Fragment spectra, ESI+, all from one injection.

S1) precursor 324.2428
69.966	1
69.970	1
109.101	1
121.089	1
122.097	1	C8H12N+
131.061	1	C8H7N2+
134.060	1
148.112	1	C10H14N+
150.128	4	C10H16N+
175.123	18	C11H15N2+
280.181	18	C18H22N3+ (C3H8 lost)
294.196	3
324.244	100	precursor
Interpretation: [M+H]+ of C21H29N3, probably 4-[4-(diethylamino)benzenecarboximidoyl]-N,N-diethylaniline, CCN(CC)c1ccc(C(=N)c2ccc(N(CC)CC)cc2)cc1. tR 2.8 min.
Possible structures for C21H29N3 [M+H]+ (probability): 4-[4-(diethylamino)benzenecarboximidoyl]-N,N-diethylaniline, CCN(CC)c1ccc(C(=N)c2ccc(N(CC)CC)cc2)cc1 (0.72); 4-[[4-(diethylamino)phenyl]iminomethyl]-N,N-diethylaniline, CCN(CC)c1ccc(C=Nc2ccc(N(CC)CC)cc2)cc1 (0.03); not listed (0.25)

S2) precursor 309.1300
55.055	2	C4H7+
57.034	12	C3H5O+
57.071	6	C4H9+
58.038	4
59.050	7	C3H7O+
81.070	5	C6H9+
91.055	9	C7H7+
93.070	5	C7H9+
95.086	3	C7H11+
97.065	3	C6H9O+
99.081	3	C6H11O+
105.070	3	C8H9+
119.086	3	C9H11+
121.101	6	C9H13+
137.096	3	C9H13O+
158.126	3
167.107	3	C10H15O2+
215.081	3
249.110	13	C12H18NaO4+ (C2H4O2 lost)
291.195	3
292.219	6
309.131	100	precursor
Interpretation: Tentative composition C14H22NaO6+. tR 2.7 min.
Possible structures for C14H22O6 [M+Na]+ (probability): COC(=O)C(=CCCCCCOC(C)=O)C(C)C(=O)O (in silico) (0.04); COC(=O)C(C)C(=CCCCCCOC(C)=O)C(=O)O (in silico) (0.04); CCCC(CC=C(C(=O)O)C(C)C(=O)OC)OC(C)=O (in silico) (0.03); not listed (0.89)

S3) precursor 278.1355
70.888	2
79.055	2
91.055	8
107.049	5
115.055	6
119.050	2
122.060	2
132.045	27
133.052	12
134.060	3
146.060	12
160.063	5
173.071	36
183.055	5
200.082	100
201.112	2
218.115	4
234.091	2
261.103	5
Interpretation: Fragments with one fitting formula: 91.055 C7H7+. No formula scored well. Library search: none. tR 2.7 min.

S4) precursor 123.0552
53.039	1	C4H5+ (C2H2N2O lost)
67.055	2	C5H7+ (CN2O lost)
79.019	1	C5H3O+ (CH4N2 lost)
79.055	1
80.050	16	C5H6N+ (HNCO lost)
81.071	5
95.050	11
95.086	1
96.045	6	C5H6NO+ (HCN lost)
106.029	1	C6H4NO+ (NH3 lost)
123.056	100	precursor
Interpretation: Tentatively Nicotinamide, NC(=O)c1cccnc1 or a related isomer (C6H6N2O, [M+H]+). Likely class: Pyridines and derivatives. tR 2.7 min.
Possible structures for C6H6N2O [M+H]+ (probability): Nicotinamide, NC(=O)c1cccnc1 (0.48); not listed (0.52)

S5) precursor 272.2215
55.055	7	C4H7+
57.071	10	C4H9+
58.066	4	C3H8N+
67.055	10	C5H7+
69.071	15	C5H9+
71.086	5	C5H11+
79.055	4	C6H7+
81.071	10	C6H9+
83.086	9	C6H11+
86.061	4	C4H8NO+
93.070	6	C7H9+
95.086	14	C7H11+
97.102	6	C7H13+
100.076	8	C5H10NO+
107.086	5	C8H11+
109.102	9	C8H13+
121.102	7	C9H13+
135.117	7	C10H15+
208.206	10	C14H26N+ (CH2O2 + H2O lost)
236.201	5
254.212	100	C15H28NO2+ (H2O lost)
254.248	17
Interpretation: Tentatively Gly-C13:0, CCCCCCCCCCCCC(=O)NCC(=O)O or a related isomer (C15H29NO3, [M+H]+). tR 2.7 min.

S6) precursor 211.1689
55.055	42	C4H7+
57.071	20	C4H9+
67.055	54	C5H7+
69.071	38	C5H9+
71.050	11	C4H7O+
79.055	14	C6H7+
81.071	63	C6H9+
83.086	39	C6H11+
91.055	18	C7H7+
93.070	24	C7H9+
95.086	100	C7H11+
97.065	15	C6H9O+
97.102	22	C7H13+
105.070	18	C8H9+
107.086	15	C8H11+
109.102	50	C8H13+
119.086	25
133.101	27	C10H13+ (C3H10O2 lost)
147.117	13	C11H15+ (C2H8O2 lost)
175.148	52	C13H19+ (2 H2O lost)
193.159	25	C13H21O+ (H2O lost)
211.169	16	precursor
Interpretation: Likely the lipid FA 13:1;O (C13H24O3, [M+H-H2O]+). tR 2.7 min.

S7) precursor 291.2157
53.003	2
55.055	2
57.034	100	C3H5O+
59.050	32	C3H7O+
67.055	2
69.071	4
81.070	10	C6H9+
83.050	2
87.044	2
91.055	2
93.070	2
95.086	2
97.065	2
99.081	13	C6H11O+
101.097	2
115.076	9	C6H11O2+
117.091	4
121.102	2
157.123	22	C9H17O2+
249.186	7
250.178	4
291.218	2	precursor
Interpretation: Ion C15H31O5+, likely [M+H]+ of C15H30O5; structure open. tR 2.7 min.
Possible structures for C15H30O5 [M+H]+ (probability): C=CCOCC(C)OCC(C)OCC(C)OCC(C)O (0.38); 2-[2-[2-(2-prop-2-enoxypropoxy)propoxy]propoxy]propan-1-ol, C=CCOC(C)COC(C)COC(C)COC(C)CO (0.23); C=CCOCC(CC)(CO)COCC(CC)(CO)CO (0.03); not listed (0.36)

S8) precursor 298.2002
55.055	12	C4H7+
56.050	15	C3H6N+
67.055	12	C5H7+
69.071	9	C5H9+
79.055	5	C6H7+
81.071	11	C6H9+
82.066	6	C5H8N+
83.086	5	C6H11+
93.070	5	C7H9+
95.086	11	C7H11+
109.102	11	C8H13+
119.086	5	C9H11+
136.112	13	C9H14N+
137.096	5	C9H13O+
165.091	7	C10H13O2+
182.118	11	C10H16NO2+
238.180	9	C14H24NO2+ (C2H4O2 lost)
250.253	6
256.191	24	C14H26NO3+ (C2H2O lost)
262.253	5
280.264	100
298.201	19	precursor
Interpretation: Tentative composition C16H28NO4+. This scan alone may not settle the call. tR 2.8 min.

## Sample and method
Source: Mus musculus
Mass spectrometer: Q Exactive Plus
Run details: health: healthy; extract: methanol-water then dichloromethane-methanol; latitude and longitude as deposited: 35.19 N, 97.44 W; material: lung tissue; treatment: uninfected control; method: C8 reverse phase, positive polarity, ddMS2, Q Exactive Plus
Data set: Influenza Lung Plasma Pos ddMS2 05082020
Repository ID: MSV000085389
